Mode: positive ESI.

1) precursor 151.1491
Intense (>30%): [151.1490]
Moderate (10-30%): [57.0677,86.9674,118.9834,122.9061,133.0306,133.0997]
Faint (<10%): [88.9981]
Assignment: Best ion formula, uncertain: C11H19+. A better scan would help confirm this. Elutes at 14.9 min.

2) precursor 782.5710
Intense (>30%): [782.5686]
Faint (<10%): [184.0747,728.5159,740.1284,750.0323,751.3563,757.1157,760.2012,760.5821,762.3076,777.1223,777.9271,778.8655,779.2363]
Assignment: Best ion formula, uncertain: C42H82NNaO8P+. This ion alone may not settle the call. Elutes at 15.0 min.

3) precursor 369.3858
Intense (>30%): [369.3863 [C23H49N2O+ precursor]]
Moderate (10-30%): [57.0698 [C4H9+],130.1581,214.2544 [C14H32N+]]
Faint (<10%): [71.0851 [C5H11+],81.0701 [C6H9+],85.1035,123.0236,137.0937,163.0747,189.1656 [C14H21+],215.0564,245.9907,258.9964]
Assignment: Best ion formula, uncertain: C23H49N2O+. A better scan would help confirm this. Elutes at 15.0 min.

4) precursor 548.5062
Intense (>30%): [107.0494 [C7H7O+],149.0603 [C9H9O2+],167.0694]
Moderate (10-30%): [67.0163,71.0854 [C5H11+],89.0586,141.1673,163.1113 [C11H15O+],177.1261,293.1556,419.3518 [C27H47O3+],489.2217,499.0273,534.5513]
Assignment: Best ion formula, uncertain: C35H66NO3+. Elutes at 15.1 min.
Chance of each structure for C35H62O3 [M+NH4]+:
Irganox 1076, CCCCCCCCCCCCCCCCCCOC(=O)CCc1cc(C(C)(C)C)c(O)c(C(C)(C)C)c1 (0.33)
hexacosyl 3-(4-hydroxyphenyl)propanoate, CCCCCCCCCCCCCCCCCCCCCCCCCCOC(=O)CCc1ccc(O)cc1 (0.08)
3-(4-hydroxyphenyl)propyl hexacosanoate, CCCCCCCCCCCCCCCCCCCCCCCCCC(=O)OCCCc1ccc(O)cc1 (0.04)
other (0.55)

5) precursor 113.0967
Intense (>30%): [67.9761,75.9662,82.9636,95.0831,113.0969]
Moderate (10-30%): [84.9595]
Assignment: Ion C7H13O+, likely [M+H]+ of C7H12O; structure open. Elutes at 15.1 min.

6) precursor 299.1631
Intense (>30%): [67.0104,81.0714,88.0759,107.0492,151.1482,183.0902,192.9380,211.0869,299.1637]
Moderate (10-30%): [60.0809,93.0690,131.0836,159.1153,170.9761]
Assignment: Composition C17H24NaO3+; not identified further. This ion alone may not settle the call. Elutes at 15.1 min.

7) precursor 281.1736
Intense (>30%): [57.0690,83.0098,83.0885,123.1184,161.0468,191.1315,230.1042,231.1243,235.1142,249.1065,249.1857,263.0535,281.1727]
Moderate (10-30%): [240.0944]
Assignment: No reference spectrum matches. Formula: undetermined. Elutes at 15.1 min.

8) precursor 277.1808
Intense (>30%): [57.0688 [C4H9+],235.1691 [C15H23O2+ (C2H2O lost)],277.1815 [C17H25O3+ precursor]]
Moderate (10-30%): [147.0451 [C9H7O2+]]
Faint (<10%): [131.0842,159.1142,159.1253,177.0915 [C11H13O2+],179.1045,219.1367,221.1213,226.9465,258.9364,259.1261]
Assignment: Ion C17H25O3+, likely [M+H]+ of C17H24O3; structure open. Elutes at 15.1 min.

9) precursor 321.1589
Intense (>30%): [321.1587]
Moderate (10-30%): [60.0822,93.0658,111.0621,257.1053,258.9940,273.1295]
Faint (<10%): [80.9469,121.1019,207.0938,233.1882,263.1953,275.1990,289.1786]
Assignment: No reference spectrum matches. Formula: undetermined. Elutes at 15.1 min.

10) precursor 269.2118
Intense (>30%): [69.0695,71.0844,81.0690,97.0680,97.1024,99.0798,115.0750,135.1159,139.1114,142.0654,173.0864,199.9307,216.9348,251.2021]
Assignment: Composition C16H29O3+; not identified further. Elutes at 15.2 min.

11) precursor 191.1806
Intense (>30%): [83.0840,93.0709 [C7H9+ (C7H14 lost)],107.0862 [C8H11+ (C6H12 lost)],120.0914,135.1184 [C10H15+ (C4H8 lost)]]
Moderate (10-30%): [77.0380 [C6H5+],79.0566,84.9594,85.0989,106.0853,119.0866 [C9H11+ (C5H12 lost)],121.1007 [C9H13+ (C5H10 lost)],133.0990,135.0794]
Assignment: Composition C14H23+; not identified further. A better scan would help confirm this. Elutes at 15.2 min.

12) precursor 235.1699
Intense (>30%): [57.0702 [C4H9+],179.1081 [C11H15O2+ (C4H8 lost)],235.1702 [C15H23O2+ precursor]]
Faint (<10%): [102.9638,119.0877,123.0454 [C7H7O2+],123.0839,140.9141,161.0930,170.9358,207.2155,216.9388,219.0470,219.1381 [C14H19O2+ (CH4 lost)]]
Assignment: [M+H]+ of C15H22O2; a weak lead is 3,5-Ditert-butyl-4-hydroxybenzaldehyde, CC(C)(C)c1cc(C=O)cc(C(C)(C)C)c1O or something close to it. A better scan would help confirm this. Elutes at 15.3 min.
Chance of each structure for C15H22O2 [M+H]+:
3,5-Ditert-butyl-4-hydroxybenzaldehyde, CC(C)(C)c1cc(C=O)cc(C(C)(C)C)c1O (0.30)
3,5-Di-tert-butylsalicylaldehyde, CC(C)(C)c1cc(C=O)c(O)c(C(C)(C)C)c1 (0.11)
methyl 2-(4-tert-butylphenyl)butanoate, CCC(C(=O)OC)c1ccc(C(C)(C)C)cc1 (0.03)
other (0.56)

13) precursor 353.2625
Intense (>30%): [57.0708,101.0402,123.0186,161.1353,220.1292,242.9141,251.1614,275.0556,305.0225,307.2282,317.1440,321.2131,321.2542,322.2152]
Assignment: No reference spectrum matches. Formula: undetermined. Elutes at 15.3 min.

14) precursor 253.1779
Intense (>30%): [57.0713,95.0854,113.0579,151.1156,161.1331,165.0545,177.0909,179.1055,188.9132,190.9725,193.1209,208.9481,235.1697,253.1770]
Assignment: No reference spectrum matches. Formula: undetermined. Elutes at 15.3 min.

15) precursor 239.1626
Intense (>30%): [239.1605 [C12H24NaO3+ precursor]]
Moderate (10-30%): [119.0841]
Faint (<10%): [57.0703 [C4H9+],137.1291,203.1801,206.8898,206.9180]
Assignment: Best ion formula, uncertain: C12H24NaO3+. Elutes at 15.3 min.
Chance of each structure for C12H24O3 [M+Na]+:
ethyl 5-hydroxydecanoate, CCCCCC(O)CCCC(=O)OCC (0.14)
other (0.86)

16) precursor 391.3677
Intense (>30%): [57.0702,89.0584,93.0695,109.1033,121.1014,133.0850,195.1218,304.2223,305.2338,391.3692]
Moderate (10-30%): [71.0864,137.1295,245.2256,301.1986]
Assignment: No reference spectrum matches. Formula: undetermined. Elutes at 15.3 min.

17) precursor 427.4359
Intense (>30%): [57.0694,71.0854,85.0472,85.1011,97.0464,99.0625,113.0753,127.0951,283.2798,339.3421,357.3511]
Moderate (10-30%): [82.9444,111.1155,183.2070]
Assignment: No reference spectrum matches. Formula: undetermined. Elutes at 15.4 min.

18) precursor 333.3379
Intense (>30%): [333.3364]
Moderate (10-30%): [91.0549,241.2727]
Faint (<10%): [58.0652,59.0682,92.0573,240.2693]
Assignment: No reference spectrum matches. Formula: undetermined. Elutes at 15.4 min.

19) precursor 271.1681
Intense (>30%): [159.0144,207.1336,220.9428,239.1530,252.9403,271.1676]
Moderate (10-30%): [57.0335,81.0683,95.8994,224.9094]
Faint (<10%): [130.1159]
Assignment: Composition C16H24NaO2+; not identified further. This ion alone may not settle the call. Much of the strong signal is not assigned to this ion. Elutes at 15.4 min.

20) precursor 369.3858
Intense (>30%): [369.3858 [C23H49N2O+ precursor]]
Moderate (10-30%): [130.1593 [C8H20N+],214.2528 [C14H32N+]]
Faint (<10%): [57.0710 [C4H9+],71.0862 [C5H11+],81.0313,123.1178 [C9H15+],163.1515,309.1949,313.0675,333.2112,334.2377,337.2186,351.1844]
Assignment: Ion C23H49N2O+, likely [M+H]+ of C23H48N2O; structure open. Elutes at 15.6 min.

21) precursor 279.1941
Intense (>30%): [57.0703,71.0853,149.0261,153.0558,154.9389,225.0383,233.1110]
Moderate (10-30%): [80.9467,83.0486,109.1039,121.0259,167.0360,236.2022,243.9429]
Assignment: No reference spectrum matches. Formula: undetermined. Elutes at 15.6 min.

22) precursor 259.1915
Intense (>30%): [101.0596 [C5H9O2+],129.0542 [C6H9O3+],197.0301]
Moderate (10-30%): [55.0531,57.0708 [C4H9+],71.0850 [C5H11+],74.9286,84.9584,111.0453 [C6H7O2+],131.0842,227.0398]
Faint (<10%): [99.0764,195.1222,214.9183]
Assignment: [M+H]+ of C14H26O4; probably Mono(2-ethylhexyl) adipate, CCCCC(CC)COC(=O)CCCCC(=O)O or a near isomer. A better scan would help confirm this. Elutes at 15.6 min.
Chance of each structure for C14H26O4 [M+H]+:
Mono(2-ethylhexyl) adipate, CCCCC(CC)COC(=O)CCCCC(=O)O (0.36)
Diisobutyl adipate, CC(C)COC(=O)CCCCC(=O)OCC(C)C (0.04)
other (0.60)

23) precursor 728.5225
Intense (>30%): [86.0963 [C5H12N+],146.9818 [C2H5NaO4P+],545.4564,669.4496 [C35H67NaO8P+ (C3H9N lost)],728.5204 [C38H76NNaO8P+ precursor]]
Moderate (10-30%): [67.0543 [C5H7+],95.0838,101.0695,401.1963,523.4745]
Faint (<10%): [65.0193,71.0834,166.0914,289.1560]
Assignment: Ion C38H76NNaO8P+, likely [M+Na]+ of C38H76NO8P; structure open. Class: Glycerophospholipids. Elutes at 15.6 min.

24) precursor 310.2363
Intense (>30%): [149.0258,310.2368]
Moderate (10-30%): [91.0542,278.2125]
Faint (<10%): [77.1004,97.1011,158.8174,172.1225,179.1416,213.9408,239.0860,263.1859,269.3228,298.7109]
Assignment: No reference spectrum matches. Formula: undetermined. Elutes at 15.6 min.

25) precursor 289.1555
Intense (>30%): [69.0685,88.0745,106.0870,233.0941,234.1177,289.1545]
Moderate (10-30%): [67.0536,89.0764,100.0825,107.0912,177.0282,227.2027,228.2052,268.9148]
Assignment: Best ion formula, uncertain: C16H21N2O3+. Elutes at 15.7 min.

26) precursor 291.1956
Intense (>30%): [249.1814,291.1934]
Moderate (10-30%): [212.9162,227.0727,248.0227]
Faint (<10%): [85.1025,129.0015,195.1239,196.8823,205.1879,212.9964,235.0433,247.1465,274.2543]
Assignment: Best ion formula, uncertain: C16H28NaO3+. This ion alone may not settle the call. Elutes at 15.7 min.

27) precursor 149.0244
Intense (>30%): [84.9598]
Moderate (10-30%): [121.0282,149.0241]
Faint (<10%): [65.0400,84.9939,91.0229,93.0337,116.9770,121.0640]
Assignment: Best ion formula, uncertain: C8H5O3+. Much of the strong signal is not assigned to this ion. Elutes at 15.7 min.

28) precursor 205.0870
Intense (>30%): [57.0701 [C4H9+],149.0245 [C8H5O3+ (C4H8 lost)]]
Moderate (10-30%): [124.9673,131.0828]
Faint (<10%): [65.0362,117.0721,122.9476,128.9652,147.1203,148.0973,154.9748,175.0023,187.1601]
Assignment: Ion C12H13O3+, likely [M+H]+ of C12H12O3; structure open. Class: Benzene and substituted derivatives. Elutes at 15.7 min.
Chance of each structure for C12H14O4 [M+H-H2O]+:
Monobutyl phthalate, CCCCOC(=O)c1ccccc1C(=O)O (0.18)
Diethyl phthalate, CCOC(=O)c1ccccc1C(=O)OCC (0.06)
other (0.76)

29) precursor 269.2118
Intense (>30%): [57.0695 [C4H9+],79.0528,81.0698 [C6H9+],93.0699 [C7H9+],111.0767,123.1166 [C9H15+],135.1148,139.1106,153.0894,179.1397]
Moderate (10-30%): [98.9840,121.1013 [C9H13+],205.1916,239.1651 [C14H23O3+ (C2H6 lost)]]
Assignment: Best ion formula, uncertain: C16H29O3+. Elutes at 15.7 min.
Chance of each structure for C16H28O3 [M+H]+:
COC(C)(C)CCCC(C)CC=CC(C)=CC(=O)O (0.20)
CC1(C)CCCC2(C)C1CCC1(OCCO1)C2CO (0.07)
Trichobisabolin D, CC(=O)OC(C)CCCC(C)C1C=CC(C)(O)CC1 (0.05)
other (0.68)

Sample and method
Species: Mus musculus
Instrument: 6545 Q-TOF LC/MS
Preparation in this study: BALF extracted with chloroform-methanol-water (1:3:1); LC-MS/MS on Agilent 6545 Q-TOF, Poroshell 120 SB-C18 column (2.1 x 100 mm, 2.7 um), positive electrospray.
Study design: Bronchoalveolar lavage fluid from mice with or without induced acute respiratory distress syndrome was analysed by untargeted metabolomics. ARDS mice were treated with engineered extracellular vesicles carrying IL-10 or IL-4, and compared with sham-treated and LPS-only mice and with healthy controls.
Run details: treatment: IL-4 engineered extracellular vesicles; health: ARDS (acute respiratory distress syndrome); latitude and longitude as deposited: 40.00 N, 83.02 W; material: bronchoalveolar lavage fluid; extract: chloroform-methanol-water (1:3:1)
Project: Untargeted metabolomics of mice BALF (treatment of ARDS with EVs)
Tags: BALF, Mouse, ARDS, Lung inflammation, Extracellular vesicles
